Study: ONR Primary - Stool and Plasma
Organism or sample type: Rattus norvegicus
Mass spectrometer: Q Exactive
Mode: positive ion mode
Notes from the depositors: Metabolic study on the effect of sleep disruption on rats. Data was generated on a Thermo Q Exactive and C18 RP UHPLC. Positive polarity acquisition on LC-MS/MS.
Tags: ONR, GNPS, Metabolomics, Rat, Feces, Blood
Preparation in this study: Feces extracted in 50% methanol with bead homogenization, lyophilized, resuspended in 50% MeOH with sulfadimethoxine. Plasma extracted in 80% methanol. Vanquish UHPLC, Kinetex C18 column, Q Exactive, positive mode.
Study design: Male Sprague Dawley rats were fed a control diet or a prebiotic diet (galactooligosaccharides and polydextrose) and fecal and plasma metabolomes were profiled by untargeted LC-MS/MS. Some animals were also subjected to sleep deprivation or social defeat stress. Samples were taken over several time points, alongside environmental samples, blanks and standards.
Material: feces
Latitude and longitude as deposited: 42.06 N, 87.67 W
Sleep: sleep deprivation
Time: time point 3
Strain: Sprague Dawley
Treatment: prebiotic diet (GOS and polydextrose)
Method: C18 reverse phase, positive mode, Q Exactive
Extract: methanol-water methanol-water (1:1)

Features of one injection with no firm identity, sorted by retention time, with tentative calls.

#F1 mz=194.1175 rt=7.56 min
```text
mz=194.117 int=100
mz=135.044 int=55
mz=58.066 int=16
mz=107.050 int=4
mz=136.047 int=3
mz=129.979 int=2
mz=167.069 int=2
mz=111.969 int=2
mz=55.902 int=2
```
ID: Tentatively (4-carboxyphenyl)methyl-trimethylazanium, C[N+](C)(C)Cc1ccc(C(=O)O)cc1 (C11H16NO2, [M]+). Estimated probability 0.58.
Peak assignments: 58.066 C3H8N+ | 107.050 C7H7O+ (C4H9NO lost) | 135.044 C8H7O2+ (C3H9N lost) | 194.117 precursor
Possible structures for C11H16NO2 [M]+ (probability): (4-carboxyphenyl)methyl-trimethylazanium, C[N+](C)(C)Cc1ccc(C(=O)O)cc1 0.58 | (3-carboxyphenyl)methyl-trimethylazanium, C[N+](C)(C)Cc1cccc(C(=O)O)c1 0.06 | none of these 0.36

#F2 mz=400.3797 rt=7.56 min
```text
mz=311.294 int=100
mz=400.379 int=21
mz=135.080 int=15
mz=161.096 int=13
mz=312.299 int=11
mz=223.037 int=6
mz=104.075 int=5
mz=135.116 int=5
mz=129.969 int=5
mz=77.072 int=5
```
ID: Composition C24H50NO3+; not identified further. A better scan would help confirm this. Estimated probability 0.95.
Peak assignments: 135.080 C9H11O+ | 135.116 C10H15+ | 311.294 C20H39O2+ (C4H11NO lost) | 400.379 precursor
Possible structures for C24H50NO3 [M]+ (probability): 2-hydroxyethyl-dimethyl-(2-octadecanoyloxyethyl)azanium, CCCCCCCCCCCCCCCCCC(=O)OCC[N+](C)(C)CCO 0.38 | none of these 0.62

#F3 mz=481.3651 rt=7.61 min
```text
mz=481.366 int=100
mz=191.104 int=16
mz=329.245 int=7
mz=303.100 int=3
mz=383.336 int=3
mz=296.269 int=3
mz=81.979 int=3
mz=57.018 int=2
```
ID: Ion formula probably C30H50NaO3+. A better scan would help confirm this. Estimated probability 0.69.
Peak assignments: 191.104 C10H16NaO2+ | 329.245 C20H34NaO2+ | 481.366 precursor

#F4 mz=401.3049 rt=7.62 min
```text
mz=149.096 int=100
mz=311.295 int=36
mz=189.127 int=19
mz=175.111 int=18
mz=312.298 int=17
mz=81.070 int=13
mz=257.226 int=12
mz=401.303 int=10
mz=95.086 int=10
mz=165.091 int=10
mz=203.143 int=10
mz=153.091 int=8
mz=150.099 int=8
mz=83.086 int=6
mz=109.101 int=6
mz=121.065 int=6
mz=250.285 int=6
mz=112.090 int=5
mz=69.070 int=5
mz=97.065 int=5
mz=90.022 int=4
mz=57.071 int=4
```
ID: Ion C26H41O3+, likely [M+H]+ of C26H40O3; structure open. Estimated probability 0.72.
Peak assignments: 57.071 C4H9+ | 69.070 C5H9+ | 81.070 C6H9+ | 83.086 C6H11+ | 95.086 C7H11+ | 97.065 C6H9O+ | 109.101 C8H13+ | 121.065 C8H9O+ | 149.096 C10H13O+ | 153.091 C9H13O2+ | 165.091 C10H13O2+ | 175.111 C12H15O+ | 189.127 C13H17O+ | 203.143 C14H19O+ | 257.226 C19H29+ | 401.303 precursor

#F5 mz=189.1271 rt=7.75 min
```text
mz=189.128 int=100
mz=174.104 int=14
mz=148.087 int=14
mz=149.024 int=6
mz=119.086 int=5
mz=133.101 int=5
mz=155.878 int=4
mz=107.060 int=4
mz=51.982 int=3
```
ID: Ion formula probably C13H17O+.

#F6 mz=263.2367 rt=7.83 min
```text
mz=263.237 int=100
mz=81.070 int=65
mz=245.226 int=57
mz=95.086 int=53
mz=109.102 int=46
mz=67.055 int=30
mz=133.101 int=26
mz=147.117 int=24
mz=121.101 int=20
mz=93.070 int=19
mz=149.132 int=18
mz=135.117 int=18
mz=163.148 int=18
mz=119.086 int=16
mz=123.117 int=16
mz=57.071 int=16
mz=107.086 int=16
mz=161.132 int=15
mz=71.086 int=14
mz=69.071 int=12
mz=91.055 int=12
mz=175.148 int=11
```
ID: Composition C18H31O+; not identified further. Likely class: Fatty Acyls. Estimated probability 1.00.
Peak assignments: 57.071 C4H9+ | 67.055 C5H7+ | 69.071 C5H9+ | 71.086 C5H11+ | 81.070 C6H9+ | 91.055 C7H7+ | 93.070 C7H9+ | 95.086 C7H11+ | 107.086 C8H11+ | 109.102 C8H13+ | 119.086 C9H11+ | 121.101 C9H13+ | 123.117 C9H15+ | 133.101 C10H13+ | 135.117 C10H15+ | 147.117 C11H15+ | 149.132 C11H17+ | 161.132 C12H17+ | 163.148 C12H19+ | 175.148 C13H19+ (C5H12O lost) | 263.237 precursor

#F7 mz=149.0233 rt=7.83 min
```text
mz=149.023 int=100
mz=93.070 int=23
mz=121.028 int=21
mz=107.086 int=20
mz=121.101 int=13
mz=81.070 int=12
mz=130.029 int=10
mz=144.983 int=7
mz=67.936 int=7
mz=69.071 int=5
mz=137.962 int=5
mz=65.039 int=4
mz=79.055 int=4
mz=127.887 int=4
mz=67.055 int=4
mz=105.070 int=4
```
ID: Ion formula probably C8H5O3+.

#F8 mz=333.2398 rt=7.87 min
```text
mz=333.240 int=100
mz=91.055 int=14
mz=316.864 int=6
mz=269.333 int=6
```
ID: A weak lead: FA 18:2;O methyl ester, C19H34O3, [M+Na]+. This ion alone may not settle the call. Estimated probability 0.61.
Peak assignments: 91.055 C7H7+ | 333.240 precursor
